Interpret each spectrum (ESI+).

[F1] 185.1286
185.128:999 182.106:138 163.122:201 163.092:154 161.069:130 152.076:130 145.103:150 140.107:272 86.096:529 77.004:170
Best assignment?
Ion formula probably C9H17N2O2+. This scan alone may not settle the call. RT 11.4 min.

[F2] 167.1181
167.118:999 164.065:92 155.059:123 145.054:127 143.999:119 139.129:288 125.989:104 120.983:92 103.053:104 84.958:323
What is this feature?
Ion formula probably C9H15N2O+. This scan alone may not settle the call. RT 11.5 min.

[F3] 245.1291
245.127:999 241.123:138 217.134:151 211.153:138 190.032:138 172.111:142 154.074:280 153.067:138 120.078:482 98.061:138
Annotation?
C14H17N2O2+; most likely C14H16N2O2 as [M+H]+. No structure assigned. RT 11.5 min.

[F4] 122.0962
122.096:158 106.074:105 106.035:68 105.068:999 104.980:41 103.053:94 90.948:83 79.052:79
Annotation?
Composition C8H12N+; not identified further. This scan alone may not settle the call. RT 11.6 min.

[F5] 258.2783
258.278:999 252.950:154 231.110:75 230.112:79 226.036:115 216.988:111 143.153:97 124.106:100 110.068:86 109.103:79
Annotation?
Ion formula probably C16H36NO+. This scan alone may not settle the call. RT 11.6 min.

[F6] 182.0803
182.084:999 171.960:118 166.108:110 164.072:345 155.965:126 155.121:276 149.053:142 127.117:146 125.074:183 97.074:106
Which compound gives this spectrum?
No annotation. RT 11.8 min.

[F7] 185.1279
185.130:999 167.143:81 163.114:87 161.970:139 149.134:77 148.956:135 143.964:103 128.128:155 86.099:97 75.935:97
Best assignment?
Ion formula probably C9H17N2O2+. This scan alone may not settle the call. RT 11.9 min.

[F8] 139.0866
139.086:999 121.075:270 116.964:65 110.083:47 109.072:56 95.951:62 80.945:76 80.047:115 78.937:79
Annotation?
C7H11N2O+; most likely C7H10N2O as [M+H]+. No structure assigned. RT 12.0 min.

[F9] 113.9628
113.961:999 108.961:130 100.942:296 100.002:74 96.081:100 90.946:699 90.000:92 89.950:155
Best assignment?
Likely inorganic or metal-containing ion. Estimated probability 0.80. RT 12.3 min.

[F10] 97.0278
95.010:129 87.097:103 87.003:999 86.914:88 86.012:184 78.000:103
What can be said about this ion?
Ion formula probably C5H5O2+. This scan alone may not settle the call. Much of the strong signal is not assigned to this ion. RT 12.3 min.

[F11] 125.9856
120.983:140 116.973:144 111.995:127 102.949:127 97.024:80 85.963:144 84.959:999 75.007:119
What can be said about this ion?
Likely inorganic or metal-containing ion. This scan alone may not settle the call. Estimated probability 0.73. RT 12.4 min.

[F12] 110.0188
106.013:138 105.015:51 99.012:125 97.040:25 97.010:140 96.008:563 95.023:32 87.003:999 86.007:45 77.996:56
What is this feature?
Likely magnesium adduct ion: MgC2H7O2Na+. Estimated probability 0.81. RT 12.4 min.

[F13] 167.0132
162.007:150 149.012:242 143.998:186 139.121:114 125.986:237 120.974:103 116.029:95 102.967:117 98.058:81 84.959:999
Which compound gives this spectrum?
Likely manganese adduct ion: MnC6H10NO+. Estimated probability 0.63. RT 12.4 min.

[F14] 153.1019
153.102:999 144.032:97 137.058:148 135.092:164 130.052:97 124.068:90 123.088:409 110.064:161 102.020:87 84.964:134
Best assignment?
Ion formula probably C8H13N2O+. This scan alone may not settle the call. RT 12.4 min.

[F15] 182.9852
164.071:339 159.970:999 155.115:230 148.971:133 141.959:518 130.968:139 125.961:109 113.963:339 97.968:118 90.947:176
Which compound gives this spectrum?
Likely inorganic or metal-containing ion. This scan alone may not settle the call. Estimated probability 0.78. RT 12.4 min.

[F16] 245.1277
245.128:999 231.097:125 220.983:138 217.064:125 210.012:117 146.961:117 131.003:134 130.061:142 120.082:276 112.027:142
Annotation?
Composition C14H17N2O2+; not identified further. This scan alone may not settle the call. RT 12.5 min.

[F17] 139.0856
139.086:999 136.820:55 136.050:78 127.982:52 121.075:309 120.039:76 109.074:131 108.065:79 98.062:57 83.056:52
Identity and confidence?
Composition C7H11N2O+; not identified further. This scan alone may not settle the call. RT 12.5 min.

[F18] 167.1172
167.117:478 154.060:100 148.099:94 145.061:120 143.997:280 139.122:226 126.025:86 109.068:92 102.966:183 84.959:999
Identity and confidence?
Ion formula probably C9H15N2O+. This scan alone may not settle the call. Much of the strong signal is not assigned to this ion. RT 12.6 min.

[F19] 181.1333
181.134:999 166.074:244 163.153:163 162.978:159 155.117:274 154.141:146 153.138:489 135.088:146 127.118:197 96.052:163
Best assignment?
Ion formula probably C10H17N2O+. RT 12.7 min.

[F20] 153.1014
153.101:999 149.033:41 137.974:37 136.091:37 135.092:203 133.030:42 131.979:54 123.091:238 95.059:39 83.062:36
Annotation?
Ion formula probably C8H13N2O+. Estimated probability 0.79. RT 12.8 min.
Peak formulas, by exact mass: 153.101: precursor; 135.092: C8H11N2+ (loss of H2O); 123.091: C7H11N2+ (loss of CH2O); 95.059: C5H7N2+ (loss of C3H6O); 83.062: C4H7N2+ (loss of C4H6O)
Structure candidates for C8H12N2O [M+H]+, most likely first: CCc1cncc(CCO)n1 (in silico) 0.06; CCc1cnc(CCO)cn1 (in silico) 0.04; Cc1cnc(CCO)c(C)n1 (in silico) 0.03; other 0.87

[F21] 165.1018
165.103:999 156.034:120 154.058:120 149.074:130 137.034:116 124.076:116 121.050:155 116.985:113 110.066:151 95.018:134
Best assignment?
Ion formula probably C9H13N2O+. This scan alone may not settle the call. RT 12.9 min.

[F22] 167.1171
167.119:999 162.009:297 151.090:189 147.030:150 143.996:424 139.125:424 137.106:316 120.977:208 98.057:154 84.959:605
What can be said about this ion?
Neutral losses: CH2O to 137.106. RT 12.9 min.

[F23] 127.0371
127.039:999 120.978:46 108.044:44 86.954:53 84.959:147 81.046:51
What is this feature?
Likely inorganic or metal-containing ion. This scan alone may not settle the call. Estimated probability 0.67. RT 13.0 min.

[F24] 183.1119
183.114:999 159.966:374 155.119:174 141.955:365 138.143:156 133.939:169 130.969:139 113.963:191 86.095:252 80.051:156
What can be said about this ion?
Ion formula probably C9H15N2O2+. This scan alone may not settle the call. RT 13.0 min.

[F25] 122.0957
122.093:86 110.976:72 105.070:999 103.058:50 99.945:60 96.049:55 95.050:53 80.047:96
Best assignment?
Composition C8H12N+; not identified further. This scan alone may not settle the call. Estimated probability 0.98. RT 13.0 min.
Peak formulas, by exact mass: 105.070: C8H9+ (loss of NH3)

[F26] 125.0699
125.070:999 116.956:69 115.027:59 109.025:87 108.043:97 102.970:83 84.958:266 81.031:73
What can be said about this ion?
Ion formula probably C6H9N2O+. This scan alone may not settle the call. RT 13.0 min.

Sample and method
Source: Escherichia coli
MS platform: maXis 4G
This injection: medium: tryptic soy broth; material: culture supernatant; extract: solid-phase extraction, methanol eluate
Title: AMG Bloom Attack
Keywords: bacteria, cultures, bloom
